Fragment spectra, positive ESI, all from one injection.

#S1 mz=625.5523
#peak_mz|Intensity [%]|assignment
69.065|9|
70.064|56|C4H8N+
97.069|10|
115.085|100|C5H11N2O+
116.077|10|
137.141|10|
233.228|5|C17H29+
305.287|12|C21H37O+
351.296|5|C21H39N2O2+
352.276|16|
Result: Ion formula probably C37H73N2O5+. Class: Carboxylic acids and derivatives. (p = 0.73). Elutes at 1700 s.
Possible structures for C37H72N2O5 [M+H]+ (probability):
  CCCCCCCCCCCCCCCC(=O)OC(CCCCCCCCCCCCC)CC(=O)NC(CCCN)C(=O)O, p=12%
  Ornithine-containing lipid, CC(C)CCCCCCCCCCCC(=O)OC(CCCCCCCCCCCC(C)C)CC(=O)NC(CCCN)C(=O)O, p=6%
  5-amino-2-(7-docosanoyloxydecanoylamino)pentanoic acid, CCCCCCCCCCCCCCCCCCCCCC(=O)OC(CCC)CCCCCC(=O)NC(CCCN)C(=O)O, p=5%
  5-amino-2-(9-decanoyloxydocosanoylamino)pentanoic acid, CCCCCCCCCCCCCC(CCCCCCCC(=O)NC(CCCN)C(=O)O)OC(=O)CCCCCCCCC, p=5%
  5-amino-2-(9-undecanoyloxyhenicosanoylamino)pentanoic acid, CCCCCCCCCCCCC(CCCCCCCC(=O)NC(CCCN)C(=O)O)OC(=O)CCCCCCCCCC, p=5%
  not listed, p=67%

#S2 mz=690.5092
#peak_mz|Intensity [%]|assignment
69.068|100|C5H9+
109.097|32|
213.983|4|
311.260|42|C19H35O3+
549.470|28|
Result: Ion formula probably C37H73NO8P+. (p = 0.56). Elutes at 1669 s.

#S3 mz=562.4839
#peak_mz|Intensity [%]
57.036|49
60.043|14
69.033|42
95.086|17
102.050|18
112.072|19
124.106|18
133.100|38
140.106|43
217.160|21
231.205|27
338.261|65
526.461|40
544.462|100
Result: Mass differences fit 2 H2O to 526.461. Fragments with one fitting formula: 95.086 C7H11+, 60.043 C2H6NO+. Elutes at 1779 s.

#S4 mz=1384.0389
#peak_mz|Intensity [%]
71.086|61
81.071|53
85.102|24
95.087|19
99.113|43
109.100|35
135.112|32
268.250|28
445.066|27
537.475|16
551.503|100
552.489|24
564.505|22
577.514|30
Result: Composition C74H149N2O16P2+; not identified further. Another ion of the same compound would help confirm this. Elutes at 1740 s.

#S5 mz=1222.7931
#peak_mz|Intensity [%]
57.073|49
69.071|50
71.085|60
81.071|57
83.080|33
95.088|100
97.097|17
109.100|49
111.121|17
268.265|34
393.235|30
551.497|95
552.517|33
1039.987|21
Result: Fragments with one fitting formula: 81.071 C6H9+, 71.085 C5H11+, 69.071 C5H9+. Elutes at 1712 s.

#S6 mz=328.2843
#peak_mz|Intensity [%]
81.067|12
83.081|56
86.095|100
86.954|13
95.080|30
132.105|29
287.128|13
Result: C19H38NO3+; most likely C19H37NO3 as [M+H]+. No structure assigned. Much of the strong signal is not assigned to this ion. Elutes at 1660 s.

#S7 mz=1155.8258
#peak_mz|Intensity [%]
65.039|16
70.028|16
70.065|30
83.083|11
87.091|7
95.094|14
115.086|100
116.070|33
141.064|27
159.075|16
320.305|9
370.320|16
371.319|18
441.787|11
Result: Fragments with one fitting formula: 116.070 C5H10NO2+, 115.086 C5H11N2O+, 87.091 C4H11N2+, 70.065 C4H8N+, 70.028 C3H4NO+. Possible markers: 70.065 (proline immonium). Elutes at 1715 s.

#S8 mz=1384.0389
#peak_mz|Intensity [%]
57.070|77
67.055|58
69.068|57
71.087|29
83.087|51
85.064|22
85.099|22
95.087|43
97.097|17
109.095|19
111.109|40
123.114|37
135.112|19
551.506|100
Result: Composition C74H149N2O16P2+; not identified further. Another ion of the same compound would help confirm this. Elutes at 2027 s.

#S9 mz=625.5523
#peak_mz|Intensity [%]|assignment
68.049|7|C4H6N+
70.065|100|C4H8N+
72.079|17|C4H10N+
83.080|15|
85.063|27|C5H9O+
89.056|22|
115.090|15|
116.069|22|C5H10NO2+
141.060|12|
347.300|25|
352.276|16|
450.053|7|
469.473|10|
Result: Ion formula probably C37H73N2O5+. (p = 0.64). Elutes at 1664 s.
Possible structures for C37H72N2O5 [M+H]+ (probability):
  5-amino-2-(9-decanoyloxydocosanoylamino)pentanoic acid, CCCCCCCCCCCCCC(CCCCCCCC(=O)NC(CCCN)C(=O)O)OC(=O)CCCCCCCCC, p=9%
  5-amino-2-(9-undecanoyloxyhenicosanoylamino)pentanoic acid, CCCCCCCCCCCCC(CCCCCCCC(=O)NC(CCCN)C(=O)O)OC(=O)CCCCCCCCCC, p=6%
  5-amino-2-(9-dodecanoyloxyicosanoylamino)pentanoic acid, CCCCCCCCCCCC(=O)OC(CCCCCCCCCCC)CCCCCCCC(=O)NC(CCCN)C(=O)O, p=5%
  CCCCCCCCCCCCCCCC(=O)OC(CCCCCCCCCCCCC)CC(=O)NC(CCCN)C(=O)O, p=4%
  5-amino-2-(9-tridecanoyloxynonadecanoylamino)pentanoic acid, CCCCCCCCCCCCC(=O)OC(CCCCCCCCCC)CCCCCCCC(=O)NC(CCCN)C(=O)O, p=4%
  not listed, p=72%

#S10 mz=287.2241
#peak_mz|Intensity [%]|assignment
55.054|42|C4H7+
69.069|100|C5H9+
71.048|13|C4H7O+ (piece *C(=O)C(C)C)
110.897|5|
111.122|35|
185.109|4|
Result: [M+H]+ of C16H30O4, probably 2,2,4-Trimethyl-1,3-pentadienol diisobutyrate, CC(C)C(=O)OCC(C)(C)C(OC(=O)C(C)C)C(C)C. (p = 0.84). Elutes at 1675 s.
Possible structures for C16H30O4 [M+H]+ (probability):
  2,2,4-Trimethyl-1,3-pentadienol diisobutyrate, CC(C)C(=O)OCC(C)(C)C(OC(=O)C(C)C)C(C)C, p=84%
  not listed, p=16%

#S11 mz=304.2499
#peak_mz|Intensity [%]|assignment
55.058|35|
69.071|100|C5H9+
71.048|48|C4H7O+ (piece *C(=O)C(C)C)
83.089|22|
91.053|55|C7H7+
111.116|82|C8H15+
268.188|5|
Result: [M+NH4]+ of C16H30O4, probably 2,2,4-Trimethyl-1,3-pentadienol diisobutyrate, CC(C)C(=O)OCC(C)(C)C(OC(=O)C(C)C)C(C)C. Class: Carboxylic acids and derivatives. (p = 0.74). Elutes at 1675 s.
Possible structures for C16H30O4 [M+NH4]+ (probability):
  2,2,4-Trimethyl-1,3-pentadienol diisobutyrate, CC(C)C(=O)OCC(C)(C)C(OC(=O)C(C)C)C(C)C, p=74%
  2,4,4-trimethylpentane-1,3-diyl bis(2-methylpropanoate), CC(C)C(=O)OCC(C)C(OC(=O)C(C)C)C(C)(C)C, p=4%
  not listed, p=22%

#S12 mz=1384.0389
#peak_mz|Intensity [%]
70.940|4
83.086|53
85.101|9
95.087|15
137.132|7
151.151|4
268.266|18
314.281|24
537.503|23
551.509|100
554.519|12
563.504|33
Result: Composition C74H149N2O16P2+; not identified further. Another ion of the same compound would help confirm this. Much of the strong signal is not assigned to this ion. Elutes at 1680 s.

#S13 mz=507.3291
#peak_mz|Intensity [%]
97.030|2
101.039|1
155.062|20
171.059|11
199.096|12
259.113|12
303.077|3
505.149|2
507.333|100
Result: Ion formula probably C27H48NaO7+. Another ion of the same compound would help confirm this. Elutes at 1654 s.

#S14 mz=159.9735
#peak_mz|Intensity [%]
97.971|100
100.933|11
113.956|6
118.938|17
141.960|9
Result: Candidate ion formulas, none certain: C4H3ClN3S+ (score 0.11, explains 44%). Elutes at 2137 s.

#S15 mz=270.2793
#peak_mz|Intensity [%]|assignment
57.067|3|
83.085|7|C6H11+
88.073|27|
95.079|16|
140.139|14|
158.153|50|C9H20NO+
214.217|10|C13H28NO+
270.282|100|C17H36NO+ (precursor)
Result: Ion formula probably C17H36NO+. (p = 0.84). Elutes at 1666 s.
Possible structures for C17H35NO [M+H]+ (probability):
  N-octylnonanamide, CCCCCCCCNC(=O)CCCCCCCC, p=20%
  not listed, p=80%

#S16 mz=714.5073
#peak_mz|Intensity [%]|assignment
57.068|18|C4H9+
109.102|5|C8H13+
120.968|100|C2H2O4P+
122.072|9|
164.006|18|
361.709|5|
401.210|18|
482.165|6|
551.465|4|
Result: Probably PE 32:0, C37H74NO8P, as [M+Na]+. (p = 0.79). Elutes at 2040 s.

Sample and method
Sample origin: Streptomyces sp.
Acquired on: 6530A Q-TOF LC/MS
Preparation in this study: Bacterial extracts at 300 ng/uL, 2 uL injection, reverse phase C18 LC, positive electrospray ionization on an Agilent 6530A Q-TOF.
This injection: latitude and longitude as deposited: 18.06 N, 89.48 W
Study: Mexican Actinobacterial Isolates
Tags: Streptomyces, Nocardia, Natural products
Accession: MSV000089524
